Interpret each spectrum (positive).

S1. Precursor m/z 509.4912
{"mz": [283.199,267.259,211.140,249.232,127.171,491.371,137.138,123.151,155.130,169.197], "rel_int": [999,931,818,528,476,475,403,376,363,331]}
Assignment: Tentative composition C33H65O3+. A better scan would help confirm this. Much of the strong signal is not assigned to this ion. Retention time: 29.3 min.

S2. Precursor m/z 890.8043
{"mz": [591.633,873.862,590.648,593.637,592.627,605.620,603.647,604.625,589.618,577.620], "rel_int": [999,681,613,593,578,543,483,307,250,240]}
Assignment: Tentative composition C56H106NO6+. The selected precursor is its M+2 isotope peak. Retention time: 28.3 min.

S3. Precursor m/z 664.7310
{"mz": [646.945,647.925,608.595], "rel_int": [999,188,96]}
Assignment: Likely inorganic or metal-containing ion. A better scan would help confirm this. Retention time: 28.6 min.

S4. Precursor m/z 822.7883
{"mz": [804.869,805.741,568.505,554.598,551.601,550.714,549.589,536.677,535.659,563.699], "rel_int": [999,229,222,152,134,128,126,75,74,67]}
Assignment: Tentative composition C52H104NO5+. Retention time: 28.9 min.

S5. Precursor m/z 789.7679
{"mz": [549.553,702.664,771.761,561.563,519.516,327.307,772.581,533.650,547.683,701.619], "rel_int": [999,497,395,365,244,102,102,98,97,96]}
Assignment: Tentative composition C52H101O4+. This ion alone may not settle the call. Retention time: 29.4 min.

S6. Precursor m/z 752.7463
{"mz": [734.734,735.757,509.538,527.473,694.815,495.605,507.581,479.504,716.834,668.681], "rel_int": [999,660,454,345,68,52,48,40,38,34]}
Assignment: Likely the lipid Cer 48:0;O3 (C48H97NO4, [M+H]+). Retention time: 28.6 min.

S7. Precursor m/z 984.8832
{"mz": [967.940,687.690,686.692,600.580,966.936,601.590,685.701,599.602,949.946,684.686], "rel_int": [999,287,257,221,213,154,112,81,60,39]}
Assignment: Ion formula C63H116NO6+; adduct and structure open. The selected precursor is its M+2 isotope peak. Retention time: 29.1 min.

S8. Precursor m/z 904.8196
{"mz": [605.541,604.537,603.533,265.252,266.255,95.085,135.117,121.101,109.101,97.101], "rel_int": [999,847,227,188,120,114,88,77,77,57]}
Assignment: Ion formula C57H108NO6+; adduct and structure open. The selected precursor is its M+2 isotope peak. Retention time: 28.3 min.

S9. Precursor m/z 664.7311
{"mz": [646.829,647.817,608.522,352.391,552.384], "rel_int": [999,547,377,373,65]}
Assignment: Likely inorganic or metal-containing ion. A better scan would help confirm this. Retention time: 29.0 min.

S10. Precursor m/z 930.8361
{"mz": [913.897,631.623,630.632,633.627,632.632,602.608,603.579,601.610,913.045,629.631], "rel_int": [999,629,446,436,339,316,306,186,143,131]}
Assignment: Tentative composition C59H110NO6+. The selected precursor is its M+2 isotope peak. Retention time: 28.5 min.

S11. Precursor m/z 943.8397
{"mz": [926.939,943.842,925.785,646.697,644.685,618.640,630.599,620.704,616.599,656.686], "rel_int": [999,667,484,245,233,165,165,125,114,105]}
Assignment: Tentative composition C59H111N2O6+. This ion alone may not settle the call. Retention time: 28.6 min.

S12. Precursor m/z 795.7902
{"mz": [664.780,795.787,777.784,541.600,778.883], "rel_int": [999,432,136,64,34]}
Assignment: Tentative composition C50H103N2O4+. This ion alone may not settle the call. Retention time: 29.2 min.

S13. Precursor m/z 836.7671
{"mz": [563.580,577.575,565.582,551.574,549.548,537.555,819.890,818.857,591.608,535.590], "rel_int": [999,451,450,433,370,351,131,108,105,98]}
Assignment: Ion formula C52H102NO6+; adduct and structure open. A better scan would help confirm this. Retention time: 28.3 min.

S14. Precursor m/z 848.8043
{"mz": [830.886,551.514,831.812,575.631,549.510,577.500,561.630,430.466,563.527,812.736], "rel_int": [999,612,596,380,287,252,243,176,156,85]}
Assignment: Tentative composition C54H106NO5+. Retention time: 29.0 min.

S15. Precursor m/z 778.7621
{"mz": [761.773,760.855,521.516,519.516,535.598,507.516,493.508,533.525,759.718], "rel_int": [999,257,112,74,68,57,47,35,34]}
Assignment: Tentative composition C50H100NO4+. A better scan would help confirm this. Much of the strong signal is not assigned to this ion. Retention time: 28.8 min.

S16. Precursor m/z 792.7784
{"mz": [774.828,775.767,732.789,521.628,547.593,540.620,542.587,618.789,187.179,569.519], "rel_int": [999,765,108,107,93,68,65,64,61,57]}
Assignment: Tentative composition C51H102NO4+. A better scan would help confirm this. Retention time: 29.0 min.

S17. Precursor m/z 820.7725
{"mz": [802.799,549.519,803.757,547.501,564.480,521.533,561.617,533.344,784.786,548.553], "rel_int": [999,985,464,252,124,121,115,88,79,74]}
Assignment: Tentative composition C52H102NO5+. Retention time: 28.3 min.

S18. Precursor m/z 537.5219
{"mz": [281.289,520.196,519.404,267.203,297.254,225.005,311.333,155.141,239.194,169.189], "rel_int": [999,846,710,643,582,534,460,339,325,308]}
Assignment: Tentative composition C35H69O3+. A better scan would help confirm this. Retention time: 28.8 min.

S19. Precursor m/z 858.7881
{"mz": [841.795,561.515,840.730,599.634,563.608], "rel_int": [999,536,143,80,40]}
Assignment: Tentative composition C55H104NO5+. A better scan would help confirm this. Retention time: 28.3 min.

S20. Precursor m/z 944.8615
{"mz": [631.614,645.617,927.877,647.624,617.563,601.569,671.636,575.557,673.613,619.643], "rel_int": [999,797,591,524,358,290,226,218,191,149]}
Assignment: Tentative composition C60H114NO6+. Retention time: 29.3 min.

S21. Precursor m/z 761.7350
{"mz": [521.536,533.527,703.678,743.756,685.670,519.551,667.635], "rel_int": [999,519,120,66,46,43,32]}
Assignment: Tentative composition C50H97O4+. A better scan would help confirm this. Much of the strong signal is not assigned to this ion. Retention time: 28.7 min.

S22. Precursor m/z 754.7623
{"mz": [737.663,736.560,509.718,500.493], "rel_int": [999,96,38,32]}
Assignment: Tentative composition C48H100NO4+. This ion alone may not settle the call. Much of the strong signal is not assigned to this ion. Retention time: 29.2 min.

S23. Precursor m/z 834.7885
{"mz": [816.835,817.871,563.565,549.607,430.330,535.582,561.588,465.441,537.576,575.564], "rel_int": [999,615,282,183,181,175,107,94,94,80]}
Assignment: Tentative composition C53H104NO5+. Retention time: 28.7 min.

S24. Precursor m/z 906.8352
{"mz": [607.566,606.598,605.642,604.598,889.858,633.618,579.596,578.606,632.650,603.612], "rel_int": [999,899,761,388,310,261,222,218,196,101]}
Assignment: Tentative composition C57H110NO6+. The selected precursor is its M+2 isotope peak. Retention time: 28.9 min.

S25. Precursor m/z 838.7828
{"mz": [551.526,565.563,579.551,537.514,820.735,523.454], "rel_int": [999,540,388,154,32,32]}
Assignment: Tentative composition C52H104NO6+. Retention time: 28.3 min.

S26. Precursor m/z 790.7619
{"mz": [772.731,773.786,703.697,708.653,187.021,748.882,598.518,556.705,754.766,547.524], "rel_int": [999,485,332,218,179,122,98,87,86,81], "ann": ["C51H96O4+•","","","","","","","","",""]}
Assignment: Tentative composition C51H100NO4+. A better scan would help confirm this. Retention time: 28.5 min.

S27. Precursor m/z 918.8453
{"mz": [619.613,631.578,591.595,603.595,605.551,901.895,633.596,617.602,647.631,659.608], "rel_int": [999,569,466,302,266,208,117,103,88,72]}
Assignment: Tentative composition C58H112NO6+. Retention time: 29.1 min.

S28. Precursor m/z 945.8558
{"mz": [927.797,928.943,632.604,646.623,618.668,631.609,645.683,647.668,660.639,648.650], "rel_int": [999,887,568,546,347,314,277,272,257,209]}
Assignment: Tentative composition C59H113N2O6+. This ion alone may not settle the call. Retention time: 29.0 min.

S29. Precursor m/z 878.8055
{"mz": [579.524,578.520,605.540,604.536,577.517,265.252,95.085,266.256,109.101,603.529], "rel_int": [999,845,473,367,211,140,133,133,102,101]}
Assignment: Ion formula C55H106NO6+; adduct and structure open. The selected precursor is its M+2 isotope peak. Retention time: 28.4 min.

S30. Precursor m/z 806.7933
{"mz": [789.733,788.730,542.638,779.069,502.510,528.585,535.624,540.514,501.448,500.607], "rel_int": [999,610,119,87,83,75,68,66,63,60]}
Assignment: Tentative composition C52H104NO4+. A better scan would help confirm this. Retention time: 29.3 min.

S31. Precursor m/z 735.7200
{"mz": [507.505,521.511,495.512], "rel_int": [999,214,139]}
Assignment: Tentative composition C48H95O4+. A better scan would help confirm this. Much of the strong signal is not assigned to this ion. Retention time: 28.8 min.

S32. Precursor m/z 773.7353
{"mz": [97.101,95.085,109.101,111.116,123.116,137.132,773.741,151.147,125.132,135.117], "rel_int": [999,656,592,584,367,279,191,157,147,147], "ann": ["C7H13+","C7H11+","C8H13+","C8H15+","C9H15+","C10H17+","precursor","C11H19+","C9H17+","C10H15+"]}
Assignment: Tentative composition C51H97O4+. Retention time: 28.5 min.

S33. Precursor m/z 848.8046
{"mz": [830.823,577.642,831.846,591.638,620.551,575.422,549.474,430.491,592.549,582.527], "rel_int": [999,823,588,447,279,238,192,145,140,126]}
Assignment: Tentative composition C54H106NO5+. A better scan would help confirm this. Retention time: 29.4 min.

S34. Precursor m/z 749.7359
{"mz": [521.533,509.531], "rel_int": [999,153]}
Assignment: Tentative composition C49H97O4+. Retention time: 28.9 min.

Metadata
Source given for the study: soil microbial community
Instrument: LTQ Orbitrap Velos Pro
Preparation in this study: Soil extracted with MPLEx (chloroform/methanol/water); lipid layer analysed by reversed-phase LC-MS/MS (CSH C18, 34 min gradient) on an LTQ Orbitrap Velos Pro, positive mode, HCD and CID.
This injection: method: LC-MS/MS positive mode, reversed-phase lipidomics; treatment: dry soil, no rewetting; time: 0 min after wet-up; material: arid grassland soil
Dataset: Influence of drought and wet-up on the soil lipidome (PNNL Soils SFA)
